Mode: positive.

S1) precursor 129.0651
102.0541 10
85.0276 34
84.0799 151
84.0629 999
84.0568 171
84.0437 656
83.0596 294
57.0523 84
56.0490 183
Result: Composition C5H9N2O2+; not identified further. RT 1.1 min.

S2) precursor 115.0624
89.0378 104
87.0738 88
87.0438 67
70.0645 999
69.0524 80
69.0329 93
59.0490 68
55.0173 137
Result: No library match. No formula scored well. Small ions: 87.0438 C4H7O2+, 70.0645 C4H8N+, 69.0329 C4H5O+, 59.0490 C3H7O+, 55.0173 C3H3O+. RT 1.1 min.

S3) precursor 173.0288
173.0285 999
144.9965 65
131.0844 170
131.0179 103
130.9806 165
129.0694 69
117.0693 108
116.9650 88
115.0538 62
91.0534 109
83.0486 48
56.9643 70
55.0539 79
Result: Likely inorganic or metal-containing ion. A better scan would help confirm this. RT 1.1 min.

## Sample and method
Source: Homo sapiens
Acquired on: Orbitrap Fusion Lumos
Study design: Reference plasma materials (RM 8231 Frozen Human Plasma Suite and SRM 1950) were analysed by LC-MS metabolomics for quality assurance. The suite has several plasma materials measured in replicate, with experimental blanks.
Run details: group: suite 2 material A; material: plasma (NIST RM 8231 suite); method: C18 HSS T3, positive mode; extract: cold ethanol protein precipitation
Title: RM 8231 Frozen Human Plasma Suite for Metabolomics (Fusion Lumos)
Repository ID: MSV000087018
